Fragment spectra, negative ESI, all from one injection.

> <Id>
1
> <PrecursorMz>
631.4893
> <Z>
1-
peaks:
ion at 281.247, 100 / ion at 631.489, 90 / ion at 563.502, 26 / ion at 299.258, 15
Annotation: Likely FAHFA 36:1, CCCCCCCCC=CCCCCCCCC(=O)OC(CCCCCCCCC)CCCCCCCC(=O)O or a close isomer (C36H68O4, [M-H+HCOONa]-). Likely class: Fatty Acyls. Another ion of the same compound would help confirm this. Confidence 0.80. tR 7.9 min. Energy setting: 35.
Annotated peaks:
- 299.258 = C18H35O3-
- 631.489 = precursor

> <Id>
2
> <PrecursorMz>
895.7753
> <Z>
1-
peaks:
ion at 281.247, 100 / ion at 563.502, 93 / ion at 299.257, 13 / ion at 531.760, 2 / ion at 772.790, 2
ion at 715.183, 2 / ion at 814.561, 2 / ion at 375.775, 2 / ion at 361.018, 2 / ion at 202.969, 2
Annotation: Best ion formula, uncertain: C58H103O6-. tR 8.0 min. Energy setting: 35.
Annotated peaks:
- 281.247 = C18H33O2-
- 299.257 = C18H35O3-
- 563.502 = C36H67O4-

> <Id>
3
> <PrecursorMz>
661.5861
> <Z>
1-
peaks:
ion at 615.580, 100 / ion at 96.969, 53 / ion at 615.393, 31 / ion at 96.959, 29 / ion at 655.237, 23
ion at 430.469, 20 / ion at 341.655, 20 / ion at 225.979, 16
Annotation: Likely inorganic or metal-containing ion. Confidence 0.80. tR 8.0 min. Energy setting: 35.

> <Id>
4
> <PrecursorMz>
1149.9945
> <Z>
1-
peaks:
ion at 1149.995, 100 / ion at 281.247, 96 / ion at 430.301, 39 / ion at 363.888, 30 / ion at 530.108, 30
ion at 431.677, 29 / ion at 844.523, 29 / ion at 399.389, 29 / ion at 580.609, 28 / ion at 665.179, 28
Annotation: Best ion formula, uncertain: C72H134NaO8-. Another ion of the same compound would help confirm this. Much of the strong signal is not assigned to this ion. tR 8.0 min. Energy setting: 35.

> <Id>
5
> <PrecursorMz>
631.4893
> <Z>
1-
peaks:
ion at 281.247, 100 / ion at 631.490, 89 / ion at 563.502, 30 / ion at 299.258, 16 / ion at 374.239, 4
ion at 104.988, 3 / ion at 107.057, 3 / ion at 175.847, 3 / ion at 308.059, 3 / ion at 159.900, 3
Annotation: Tentatively FAHFA 36:1, CCCCCCCCC=CCCCCCCCC(=O)OC(CCCCCCCCC)CCCCCCCC(=O)O or a related isomer (C36H68O4, [M-H+HCOONa]-). Another ion of the same compound would help confirm this. Confidence 0.51. tR 8.0 min. Energy setting: 35.
Annotated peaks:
- 299.258 = C18H35O3-
- 631.490 = precursor

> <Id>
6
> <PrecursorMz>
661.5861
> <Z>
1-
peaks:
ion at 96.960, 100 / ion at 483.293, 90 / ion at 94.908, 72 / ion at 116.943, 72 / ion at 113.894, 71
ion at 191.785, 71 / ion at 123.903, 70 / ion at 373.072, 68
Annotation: Likely inorganic or metal-containing ion. Confidence 0.65. tR 8.0 min. Energy setting: 35.

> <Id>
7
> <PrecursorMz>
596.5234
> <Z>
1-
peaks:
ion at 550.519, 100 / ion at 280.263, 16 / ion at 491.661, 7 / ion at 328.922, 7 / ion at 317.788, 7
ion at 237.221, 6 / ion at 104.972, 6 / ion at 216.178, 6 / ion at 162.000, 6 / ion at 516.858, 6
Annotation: Best ion formula, uncertain: C36H70NO5-. Likely class: Sphingolipids. Confidence 0.74. tR 8.0 min. Energy setting: 35.
Annotated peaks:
- 237.221 = C16H29O-
- 280.263 = C18H34NO-
- 550.519 = C35H68NO3-

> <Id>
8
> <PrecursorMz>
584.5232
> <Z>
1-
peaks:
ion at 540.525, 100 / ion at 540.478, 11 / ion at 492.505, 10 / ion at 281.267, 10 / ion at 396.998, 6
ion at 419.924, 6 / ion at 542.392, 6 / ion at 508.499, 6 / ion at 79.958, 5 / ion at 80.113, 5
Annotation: Likely inorganic or metal-containing ion. Confidence 0.65. tR 8.0 min. Energy setting: 35.

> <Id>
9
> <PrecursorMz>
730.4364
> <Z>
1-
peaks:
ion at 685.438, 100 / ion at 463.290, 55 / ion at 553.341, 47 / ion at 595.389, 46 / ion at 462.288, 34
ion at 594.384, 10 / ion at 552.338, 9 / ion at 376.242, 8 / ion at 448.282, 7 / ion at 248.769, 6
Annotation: Tentative formulas, best first: C37H64NO13- (score 0.20, explains 84%). tR 8.1 min. Energy setting: 35.

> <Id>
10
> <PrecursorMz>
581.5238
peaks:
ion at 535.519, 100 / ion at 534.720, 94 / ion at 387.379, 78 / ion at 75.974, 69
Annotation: Ion formula C35H69N2O4-; adduct and structure open. Likely class: Fatty Acyls. This scan alone may not settle the call. Confidence 0.95. tR 8.1 min. Energy setting: 35.
Annotated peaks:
- 387.379 = C24H51O3-
- 535.519 = C34H67N2O2-

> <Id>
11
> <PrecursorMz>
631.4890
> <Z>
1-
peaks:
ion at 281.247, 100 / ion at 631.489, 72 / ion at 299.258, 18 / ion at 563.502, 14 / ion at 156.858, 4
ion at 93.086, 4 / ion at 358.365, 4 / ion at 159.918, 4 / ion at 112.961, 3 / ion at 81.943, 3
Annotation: Tentative formulas, best first: C34H67N2O8- (score 0.38, explains 68%). tR 8.1 min. Energy setting: 35.

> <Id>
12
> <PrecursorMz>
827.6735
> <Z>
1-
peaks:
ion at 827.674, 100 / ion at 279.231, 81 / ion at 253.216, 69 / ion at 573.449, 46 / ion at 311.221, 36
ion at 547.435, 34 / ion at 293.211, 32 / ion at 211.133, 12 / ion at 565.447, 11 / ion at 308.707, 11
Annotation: Best ion formula, uncertain: C52H91O7-. Confidence 0.68. tR 8.1 min. Energy setting: 35.
Annotated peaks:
- 211.133 = C12H19O3-
- 253.216 = C16H29O2-
- 279.231 = C18H31O2-
- 293.211 = C18H29O3-
- 311.221 = C18H31O4-
- 547.435 = C34H59O5-
- 565.447 = C34H61O6-
- 573.449 = C36H61O5-
- 827.674 = precursor

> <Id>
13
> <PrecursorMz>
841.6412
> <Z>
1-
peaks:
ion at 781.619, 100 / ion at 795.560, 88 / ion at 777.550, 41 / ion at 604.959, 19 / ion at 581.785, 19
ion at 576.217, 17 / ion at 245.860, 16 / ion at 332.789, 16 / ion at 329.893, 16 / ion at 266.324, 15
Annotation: Ion formula C47H90N2O8P-; adduct and structure open. This scan alone may not settle the call. Much of the strong signal is not assigned to this ion. tR 8.1 min. Energy setting: 35.

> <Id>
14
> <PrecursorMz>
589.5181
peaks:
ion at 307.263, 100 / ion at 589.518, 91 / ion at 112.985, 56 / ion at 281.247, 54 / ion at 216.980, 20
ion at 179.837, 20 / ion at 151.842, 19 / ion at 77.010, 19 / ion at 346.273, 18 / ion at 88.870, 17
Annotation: Best ion formula, uncertain: C38H69O4-. tR 8.1 min. Energy setting: 35.

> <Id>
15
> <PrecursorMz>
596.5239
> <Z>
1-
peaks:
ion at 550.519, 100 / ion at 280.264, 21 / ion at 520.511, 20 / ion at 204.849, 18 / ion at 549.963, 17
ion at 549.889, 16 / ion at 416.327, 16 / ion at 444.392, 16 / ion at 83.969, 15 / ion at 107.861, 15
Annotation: Best ion formula, uncertain: C36H70NO5-. Confidence 0.73. tR 8.1 min. Energy setting: 35.
Annotated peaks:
- 280.264 = C18H34NO-
- 520.511 = C34H66NO2-
- 550.519 = C35H68NO3-

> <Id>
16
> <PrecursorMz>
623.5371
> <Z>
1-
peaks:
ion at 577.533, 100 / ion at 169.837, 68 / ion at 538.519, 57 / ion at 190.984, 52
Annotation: Likely inorganic or metal-containing ion. Confidence 0.65. tR 8.1 min. Energy setting: 35.

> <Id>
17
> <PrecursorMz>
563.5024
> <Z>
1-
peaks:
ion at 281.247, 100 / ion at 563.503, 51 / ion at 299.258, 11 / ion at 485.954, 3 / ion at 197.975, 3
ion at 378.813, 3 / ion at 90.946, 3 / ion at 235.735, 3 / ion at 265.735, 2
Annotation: Best ion formula, uncertain: C36H67O4-. Confidence 0.82. tR 8.1 min. Energy setting: 35.
Annotated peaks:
- 281.247 = C18H33O2-
- 299.258 = C18H35O3-
- 563.503 = precursor

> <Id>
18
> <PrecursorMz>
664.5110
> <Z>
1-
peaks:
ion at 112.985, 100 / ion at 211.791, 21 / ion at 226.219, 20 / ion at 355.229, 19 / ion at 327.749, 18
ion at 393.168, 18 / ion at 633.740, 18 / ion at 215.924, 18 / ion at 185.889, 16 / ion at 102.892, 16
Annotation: Best ion formula, uncertain: C37H71NNaO7-. Another ion of the same compound would help confirm this. Much of the strong signal is not assigned to this ion. tR 8.2 min. Energy setting: 35.

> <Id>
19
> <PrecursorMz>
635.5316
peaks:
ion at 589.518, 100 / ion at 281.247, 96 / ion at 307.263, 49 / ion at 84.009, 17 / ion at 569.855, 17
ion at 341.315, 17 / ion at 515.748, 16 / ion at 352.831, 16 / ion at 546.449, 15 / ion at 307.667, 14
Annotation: Tentative formulas, best first: C38H71N2O5- (score 0.15, explains 71%). tR 8.2 min. Energy setting: 35.

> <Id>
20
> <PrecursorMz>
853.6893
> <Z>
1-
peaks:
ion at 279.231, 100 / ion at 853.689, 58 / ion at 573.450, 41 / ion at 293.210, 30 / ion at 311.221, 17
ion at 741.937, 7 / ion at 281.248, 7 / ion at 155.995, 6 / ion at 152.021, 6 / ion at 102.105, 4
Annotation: Best ion formula, uncertain: C54H93O7-. Confidence 0.77. tR 8.2 min. Energy setting: 35.
Annotated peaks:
- 279.231 = C18H31O2-
- 281.248 = C18H33O2-
- 293.210 = C18H29O3-
- 311.221 = C18H31O4-
- 573.450 = C36H61O5-
- 853.689 = precursor

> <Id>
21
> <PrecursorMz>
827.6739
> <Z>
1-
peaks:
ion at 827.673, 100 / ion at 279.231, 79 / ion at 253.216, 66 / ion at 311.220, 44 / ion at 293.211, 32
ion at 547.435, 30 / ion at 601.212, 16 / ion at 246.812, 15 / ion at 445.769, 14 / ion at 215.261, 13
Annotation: Best ion formula, uncertain: C52H91O7-. Confidence 0.68. tR 8.2 min. Energy setting: 35.
Annotated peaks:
- 253.216 = C16H29O2-
- 279.231 = C18H31O2-
- 293.211 = C18H29O3-
- 311.220 = C18H31O4-
- 547.435 = C34H59O5-
- 827.673 = precursor

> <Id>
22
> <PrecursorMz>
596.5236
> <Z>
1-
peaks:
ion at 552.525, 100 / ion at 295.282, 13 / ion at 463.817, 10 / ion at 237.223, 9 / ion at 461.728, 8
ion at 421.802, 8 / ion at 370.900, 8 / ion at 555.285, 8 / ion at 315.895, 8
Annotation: Likely inorganic or metal-containing ion. Confidence 0.65. tR 8.2 min. Energy setting: 35.

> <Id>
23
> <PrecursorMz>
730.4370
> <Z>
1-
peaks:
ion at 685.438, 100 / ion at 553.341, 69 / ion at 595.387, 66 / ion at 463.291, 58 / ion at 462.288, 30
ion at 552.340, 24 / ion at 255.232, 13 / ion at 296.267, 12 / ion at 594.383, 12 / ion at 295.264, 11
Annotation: Tentative formulas, best first: C37H64NO13- (score 0.38, explains 89%). tR 8.2 min. Energy setting: 35.

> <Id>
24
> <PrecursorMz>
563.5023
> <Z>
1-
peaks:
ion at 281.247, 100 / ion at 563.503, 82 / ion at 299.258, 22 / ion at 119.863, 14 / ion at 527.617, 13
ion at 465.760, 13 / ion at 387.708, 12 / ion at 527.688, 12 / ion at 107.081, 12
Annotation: Best ion formula, uncertain: C36H67O4-. Confidence 0.70. tR 8.2 min. Energy setting: 35.
Annotated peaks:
- 281.247 = C18H33O2-
- 299.258 = C18H35O3-
- 563.503 = precursor

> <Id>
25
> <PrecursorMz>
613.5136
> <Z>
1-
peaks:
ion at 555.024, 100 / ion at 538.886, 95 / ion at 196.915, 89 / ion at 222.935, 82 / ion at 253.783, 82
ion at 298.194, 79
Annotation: Likely inorganic or metal-containing ion. Confidence 0.65. tR 8.2 min. Energy setting: 35.

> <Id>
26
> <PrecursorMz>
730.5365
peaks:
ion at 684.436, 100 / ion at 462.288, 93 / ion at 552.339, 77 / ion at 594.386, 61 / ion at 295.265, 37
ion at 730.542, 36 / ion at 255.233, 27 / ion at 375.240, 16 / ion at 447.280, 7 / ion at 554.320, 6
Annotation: Best ion formula, uncertain: C40H77NO8P-. Much of the strong signal is not assigned to this ion. The spectrum may be mixed. tR 8.2 min. Energy setting: 35.

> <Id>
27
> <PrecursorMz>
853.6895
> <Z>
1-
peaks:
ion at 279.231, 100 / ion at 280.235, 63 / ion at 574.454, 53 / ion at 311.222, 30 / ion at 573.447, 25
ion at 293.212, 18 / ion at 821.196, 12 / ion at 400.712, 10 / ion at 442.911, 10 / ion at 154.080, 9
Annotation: Best ion formula, uncertain: C54H93O7-. This scan alone may not settle the call. Confidence 0.76. tR 8.2 min. Energy setting: 35.
Annotated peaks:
- 279.231 = C18H31O2-
- 293.212 = C18H29O3-
- 311.222 = C18H31O4-
- 573.447 = C36H61O5-

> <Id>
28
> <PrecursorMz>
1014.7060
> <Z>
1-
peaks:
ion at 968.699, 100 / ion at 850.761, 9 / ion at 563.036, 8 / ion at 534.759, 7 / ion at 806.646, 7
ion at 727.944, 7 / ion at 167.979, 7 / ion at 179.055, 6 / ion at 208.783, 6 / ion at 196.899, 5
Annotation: Best ion formula, uncertain: C59H101NO10P-. This scan alone may not settle the call. Confidence 0.72. tR 8.2 min. Energy setting: 35.
Annotated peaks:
- 179.055 = C6H11O6-
- 968.699 = C58H99NO8P-

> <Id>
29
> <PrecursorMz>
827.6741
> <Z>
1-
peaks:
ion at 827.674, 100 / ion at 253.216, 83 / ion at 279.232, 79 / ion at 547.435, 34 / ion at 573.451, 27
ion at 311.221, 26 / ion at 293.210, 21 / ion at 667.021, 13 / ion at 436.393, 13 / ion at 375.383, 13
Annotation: Best ion formula, uncertain: C52H91O7-. Confidence 0.68. tR 8.2 min. Energy setting: 35.
Annotated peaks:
- 253.216 = C16H29O2-
- 279.232 = C18H31O2-
- 293.210 = C18H29O3-
- 311.221 = C18H31O4-
- 547.435 = C34H59O5-
- 573.451 = C36H61O5-
- 827.674 = precursor

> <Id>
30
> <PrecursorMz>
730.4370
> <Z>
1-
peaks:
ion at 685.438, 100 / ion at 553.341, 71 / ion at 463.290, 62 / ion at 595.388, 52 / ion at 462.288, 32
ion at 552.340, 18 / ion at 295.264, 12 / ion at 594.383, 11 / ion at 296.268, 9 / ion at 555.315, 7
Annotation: Tentative formulas, best first: C37H64NO13- (score 0.44, explains 85%). tR 8.2 min. Energy setting: 35.

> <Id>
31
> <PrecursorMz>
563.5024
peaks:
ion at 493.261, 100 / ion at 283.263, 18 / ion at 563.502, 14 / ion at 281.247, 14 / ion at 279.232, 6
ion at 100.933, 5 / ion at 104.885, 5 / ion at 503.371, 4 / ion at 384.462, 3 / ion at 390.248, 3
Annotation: Best ion formula, uncertain: C36H67O4-. This scan alone may not settle the call. Much of the strong signal is not assigned to this ion. The spectrum may be mixed. tR 8.2 min. Energy setting: 35.

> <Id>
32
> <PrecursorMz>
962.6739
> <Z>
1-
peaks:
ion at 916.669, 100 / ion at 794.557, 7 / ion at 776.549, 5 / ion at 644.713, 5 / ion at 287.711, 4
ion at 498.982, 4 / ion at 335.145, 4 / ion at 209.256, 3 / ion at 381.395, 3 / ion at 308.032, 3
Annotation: Best ion formula, uncertain: C51H96NO15-. This scan alone may not settle the call. Confidence 0.74. tR 8.3 min. Energy setting: 35.
Annotated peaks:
- 776.549 = C41H78NO12-
- 794.557 = C41H80NO13-
- 916.669 = C50H94NO13-

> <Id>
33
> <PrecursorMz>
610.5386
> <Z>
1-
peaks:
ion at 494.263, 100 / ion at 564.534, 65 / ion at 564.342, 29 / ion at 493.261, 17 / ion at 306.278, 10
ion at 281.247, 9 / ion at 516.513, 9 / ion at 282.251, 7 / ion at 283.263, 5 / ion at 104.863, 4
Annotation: Ion formula C37H72NO5-; adduct and structure open. This scan alone may not settle the call. Much of the strong signal is not assigned to this ion. tR 8.3 min. Energy setting: 35.

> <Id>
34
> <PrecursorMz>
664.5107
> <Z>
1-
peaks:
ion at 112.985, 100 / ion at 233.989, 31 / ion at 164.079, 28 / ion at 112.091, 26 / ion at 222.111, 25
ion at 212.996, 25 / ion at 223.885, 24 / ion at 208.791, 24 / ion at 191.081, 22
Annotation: Best ion formula, uncertain: C37H71NNaO7-. Another ion of the same compound would help confirm this. tR 8.3 min. Energy setting: 35.

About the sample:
Organism or sample type: Homo sapiens
Instrument: Obitrap ID-X Tribrid
Sample metadata: time: 872 days post-mortem; material: tibial bone; method: HILIC, negative ESI, metabolomics; clinical group: deceased body donor; decomposition stage: Skeletonised
Dataset: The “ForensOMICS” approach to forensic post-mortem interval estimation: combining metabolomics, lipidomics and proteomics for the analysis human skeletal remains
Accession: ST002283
